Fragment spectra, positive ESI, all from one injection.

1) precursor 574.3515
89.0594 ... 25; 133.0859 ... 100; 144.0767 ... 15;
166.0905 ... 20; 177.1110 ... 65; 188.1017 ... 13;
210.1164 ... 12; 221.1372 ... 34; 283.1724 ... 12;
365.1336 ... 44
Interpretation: Fragments with one fitting formula: 133.0859 C6H13O3+, 89.0594 C4H9O2+. Commonly read as 133.0859 (polyethylene glycol unit), 89.0594 (polyethylene glycol unit), though other structures fit. No formula scored well. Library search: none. Elutes at 278 s.

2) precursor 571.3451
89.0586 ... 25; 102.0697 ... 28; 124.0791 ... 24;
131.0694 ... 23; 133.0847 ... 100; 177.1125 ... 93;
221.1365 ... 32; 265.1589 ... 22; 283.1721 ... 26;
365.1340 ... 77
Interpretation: Fragments with one fitting formula: 89.0586 C4H9O2+. Commonly read as 89.0586 (polyethylene glycol unit), though other structures fit. No formula scored well. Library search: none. Elutes at 279 s.

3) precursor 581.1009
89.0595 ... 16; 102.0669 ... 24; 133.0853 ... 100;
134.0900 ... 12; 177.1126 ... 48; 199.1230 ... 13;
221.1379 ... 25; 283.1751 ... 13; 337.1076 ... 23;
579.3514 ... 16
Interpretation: Fragments with one fitting formula: 89.0595 C4H9O2+. Commonly read as 89.0595 (polyethylene glycol unit), though other structures fit. No formula scored well. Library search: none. Elutes at 280 s.

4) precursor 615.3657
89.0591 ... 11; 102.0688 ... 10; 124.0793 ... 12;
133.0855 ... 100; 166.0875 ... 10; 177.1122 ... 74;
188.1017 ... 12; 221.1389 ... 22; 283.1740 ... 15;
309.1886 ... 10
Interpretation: Fragments with one fitting formula: 133.0855 C6H13O3+, 89.0591 C4H9O2+. Commonly read as 133.0855 (polyethylene glycol unit), though other structures fit. No formula scored well. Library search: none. Elutes at 281 s.

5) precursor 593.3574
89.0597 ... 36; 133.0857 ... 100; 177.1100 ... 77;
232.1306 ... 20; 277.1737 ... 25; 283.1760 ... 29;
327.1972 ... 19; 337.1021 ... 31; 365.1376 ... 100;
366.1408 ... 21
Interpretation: Fragments with one fitting formula: 133.0857 C6H13O3+, 89.0597 C4H9O2+. Commonly read as 133.0857 (polyethylene glycol unit), 89.0597 (polyethylene glycol unit), though other structures fit. No formula scored well. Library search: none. Elutes at 281 s.

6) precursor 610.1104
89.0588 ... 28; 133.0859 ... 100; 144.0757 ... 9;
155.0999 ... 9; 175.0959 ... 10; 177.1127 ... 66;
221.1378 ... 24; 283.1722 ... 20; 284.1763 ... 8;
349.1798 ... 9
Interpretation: Fragments with one fitting formula: 144.0757 C5H10N3O2+, 133.0859 C6H13O3+, 89.0588 C4H9O2+. Commonly read as 133.0859 (polyethylene glycol unit), 89.0588 (polyethylene glycol unit), though other structures fit. No formula scored well. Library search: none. Elutes at 281 s.

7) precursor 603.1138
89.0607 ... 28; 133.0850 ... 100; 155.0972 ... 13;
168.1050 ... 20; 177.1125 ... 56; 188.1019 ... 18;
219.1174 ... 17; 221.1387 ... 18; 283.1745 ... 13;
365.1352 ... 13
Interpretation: No formula scored well. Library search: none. Elutes at 281 s.

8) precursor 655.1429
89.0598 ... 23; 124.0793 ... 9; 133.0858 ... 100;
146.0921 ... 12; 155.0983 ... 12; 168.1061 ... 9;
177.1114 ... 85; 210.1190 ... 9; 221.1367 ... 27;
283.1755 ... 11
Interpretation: Fragments with one fitting formula: 133.0858 C6H13O3+, 89.0598 C4H9O2+. Commonly read as 133.0858 (polyethylene glycol unit), 89.0598 (polyethylene glycol unit), though other structures fit. No formula scored well. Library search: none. Elutes at 284 s.

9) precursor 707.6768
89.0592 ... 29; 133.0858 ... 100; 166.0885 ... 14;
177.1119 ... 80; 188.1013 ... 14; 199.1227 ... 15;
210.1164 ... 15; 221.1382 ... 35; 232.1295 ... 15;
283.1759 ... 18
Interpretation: Fragments with one fitting formula: 133.0858 C6H13O3+, 89.0592 C4H9O2+. Commonly read as 133.0858 (polyethylene glycol unit), 89.0592 (polyethylene glycol unit), though other structures fit. No formula scored well. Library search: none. Elutes at 286 s.

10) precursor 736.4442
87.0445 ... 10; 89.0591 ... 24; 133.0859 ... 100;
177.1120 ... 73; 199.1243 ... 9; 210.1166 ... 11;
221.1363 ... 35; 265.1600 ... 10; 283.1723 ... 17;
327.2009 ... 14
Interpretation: Fragments with one fitting formula: 133.0859 C6H13O3+, 89.0591 C4H9O2+, 87.0445 C4H7O2+. Commonly read as 133.0859 (polyethylene glycol unit), 89.0591 (polyethylene glycol unit), though other structures fit. No formula scored well. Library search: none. Elutes at 288 s.

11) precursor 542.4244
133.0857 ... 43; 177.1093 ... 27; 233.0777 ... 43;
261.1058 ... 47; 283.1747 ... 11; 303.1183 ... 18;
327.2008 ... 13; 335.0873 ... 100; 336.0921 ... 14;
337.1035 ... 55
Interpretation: Fragments with one fitting formula: 133.0857 C6H13O3+. Commonly read as 133.0857 (polyethylene glycol unit), though other structures fit. No formula scored well. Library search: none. Elutes at 354 s.

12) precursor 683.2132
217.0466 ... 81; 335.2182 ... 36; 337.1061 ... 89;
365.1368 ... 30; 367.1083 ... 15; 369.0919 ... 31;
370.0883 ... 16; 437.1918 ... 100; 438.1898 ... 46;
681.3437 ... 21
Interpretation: No formula scored well. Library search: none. Elutes at 366 s.

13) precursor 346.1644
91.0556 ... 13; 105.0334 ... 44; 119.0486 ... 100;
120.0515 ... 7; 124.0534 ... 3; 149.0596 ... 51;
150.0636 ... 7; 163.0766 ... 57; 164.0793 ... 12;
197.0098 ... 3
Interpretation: Best ion formula, uncertain: C19H24NO5+. Another ion of the same compound would help confirm this. Elutes at 404 s.
Peaks:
  149.0596 C9H9O2+ loss of C10H15NO3
  119.0486 C8H7O+
  105.0334 C7H5O+

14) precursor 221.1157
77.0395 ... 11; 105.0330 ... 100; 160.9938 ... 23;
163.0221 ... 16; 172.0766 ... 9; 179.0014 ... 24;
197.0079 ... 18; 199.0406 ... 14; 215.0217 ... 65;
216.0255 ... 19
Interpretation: Ion C13H17O3+, likely [M+H]+ of C13H16O3; structure open. Some main peaks are unassigned, so the spectrum may be mixed. Elutes at 430 s.

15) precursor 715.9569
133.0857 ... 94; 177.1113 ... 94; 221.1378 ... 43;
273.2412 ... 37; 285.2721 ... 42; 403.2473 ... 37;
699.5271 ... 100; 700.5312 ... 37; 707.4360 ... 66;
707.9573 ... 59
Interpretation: Fragments with one fitting formula: 133.0857 C6H13O3+. Commonly read as 133.0857 (polyethylene glycol unit), though other structures fit. No formula scored well. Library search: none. Elutes at 494 s.

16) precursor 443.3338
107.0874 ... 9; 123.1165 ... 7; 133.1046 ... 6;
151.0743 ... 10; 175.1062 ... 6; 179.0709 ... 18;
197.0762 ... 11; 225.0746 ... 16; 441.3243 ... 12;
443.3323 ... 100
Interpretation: Fragments with one fitting formula: 123.1165 C9H15+. No formula scored well. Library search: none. Elutes at 496 s.

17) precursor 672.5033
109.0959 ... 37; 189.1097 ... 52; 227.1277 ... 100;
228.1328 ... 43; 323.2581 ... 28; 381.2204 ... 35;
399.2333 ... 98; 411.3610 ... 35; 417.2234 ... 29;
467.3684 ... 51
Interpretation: No formula scored well. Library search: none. Elutes at 601 s.

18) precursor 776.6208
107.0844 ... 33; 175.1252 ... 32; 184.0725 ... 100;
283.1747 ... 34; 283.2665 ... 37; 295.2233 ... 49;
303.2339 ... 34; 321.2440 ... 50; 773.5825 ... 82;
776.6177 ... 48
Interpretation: Fragments with one fitting formula: 107.0844 C8H11+. No formula scored well. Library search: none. Elutes at 606 s.

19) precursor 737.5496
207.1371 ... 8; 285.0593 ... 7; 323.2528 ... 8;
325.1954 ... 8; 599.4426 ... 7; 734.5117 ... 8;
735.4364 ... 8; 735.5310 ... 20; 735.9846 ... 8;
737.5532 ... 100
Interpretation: No formula scored well. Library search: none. Elutes at 610 s.

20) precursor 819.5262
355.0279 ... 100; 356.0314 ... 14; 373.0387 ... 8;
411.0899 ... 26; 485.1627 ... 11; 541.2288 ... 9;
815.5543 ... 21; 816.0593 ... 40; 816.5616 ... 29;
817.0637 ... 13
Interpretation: Best ion formula, uncertain: C42H76NO14+. The selected precursor is its M+1 isotope peak. Elutes at 610 s.

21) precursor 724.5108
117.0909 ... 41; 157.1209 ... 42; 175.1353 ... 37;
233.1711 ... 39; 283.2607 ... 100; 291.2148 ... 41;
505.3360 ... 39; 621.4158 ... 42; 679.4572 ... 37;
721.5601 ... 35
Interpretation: Fragments with one fitting formula: 117.0909 C6H13O2+. No formula scored well. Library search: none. Elutes at 676 s.

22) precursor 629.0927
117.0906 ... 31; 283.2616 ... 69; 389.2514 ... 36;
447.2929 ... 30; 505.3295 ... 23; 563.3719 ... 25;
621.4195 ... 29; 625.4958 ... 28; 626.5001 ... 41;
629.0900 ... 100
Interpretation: Fragments with one fitting formula: 117.0906 C6H13O2+. No formula scored well. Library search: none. Elutes at 685 s.

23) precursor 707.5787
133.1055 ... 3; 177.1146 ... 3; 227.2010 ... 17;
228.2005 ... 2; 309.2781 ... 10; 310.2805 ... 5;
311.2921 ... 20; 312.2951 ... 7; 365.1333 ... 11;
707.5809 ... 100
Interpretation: Best ion formula, uncertain: C43H79O7+. Elutes at 704 s.
Peaks:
  707.5809 precursor
  311.2921 C20H39O2+
  309.2781 C20H37O2+
  227.2010 C14H27O2+

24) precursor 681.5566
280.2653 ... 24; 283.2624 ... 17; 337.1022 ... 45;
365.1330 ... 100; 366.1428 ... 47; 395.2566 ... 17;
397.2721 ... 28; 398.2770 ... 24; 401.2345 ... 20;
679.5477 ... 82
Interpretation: No formula scored well. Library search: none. Elutes at 727 s.

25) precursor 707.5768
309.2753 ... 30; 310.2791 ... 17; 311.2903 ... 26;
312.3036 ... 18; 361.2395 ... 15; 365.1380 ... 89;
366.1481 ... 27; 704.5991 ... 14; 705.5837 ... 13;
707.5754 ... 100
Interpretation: No formula scored well. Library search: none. Elutes at 735 s.

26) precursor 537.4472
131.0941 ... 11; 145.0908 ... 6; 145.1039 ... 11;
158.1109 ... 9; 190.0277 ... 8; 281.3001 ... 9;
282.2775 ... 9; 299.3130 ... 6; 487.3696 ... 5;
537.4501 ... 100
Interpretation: The ion is C31H62NaO5+. Another ion of the same compound would help confirm this. Elutes at 736 s.

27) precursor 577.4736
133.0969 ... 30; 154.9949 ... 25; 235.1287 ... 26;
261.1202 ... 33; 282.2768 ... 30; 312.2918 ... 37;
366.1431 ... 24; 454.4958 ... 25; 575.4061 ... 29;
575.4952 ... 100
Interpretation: Fragments with one fitting formula: 133.0969 C5H13N2O2+. No formula scored well. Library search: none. Elutes at 753 s.

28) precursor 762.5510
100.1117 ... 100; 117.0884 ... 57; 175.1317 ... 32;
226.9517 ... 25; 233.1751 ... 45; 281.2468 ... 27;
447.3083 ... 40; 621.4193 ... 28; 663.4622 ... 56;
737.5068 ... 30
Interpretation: Fragments with one fitting formula: 100.1117 C6H14N+. No formula scored well. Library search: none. Elutes at 761 s.

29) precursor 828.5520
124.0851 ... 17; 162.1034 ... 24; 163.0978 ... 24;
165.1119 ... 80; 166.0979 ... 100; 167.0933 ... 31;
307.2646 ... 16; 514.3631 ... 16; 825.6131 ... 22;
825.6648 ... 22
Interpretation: Best ion formula, uncertain: C48H79NO8P+. Elutes at 763 s.
Peaks:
  514.3631 C28H53NO5P+
  167.0933 C9H13NO2+•
  165.1119 C7H17O4+
  163.0978 C10H13NO+•

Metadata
Organism or sample type: Homo sapiens
Mass spectrometer: maXis
Study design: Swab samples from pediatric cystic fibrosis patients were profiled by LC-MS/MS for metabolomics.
Clinical group: pediatric cystic fibrosis
Method: maXis LC-MS/MS
Title: Pediatric CF samples
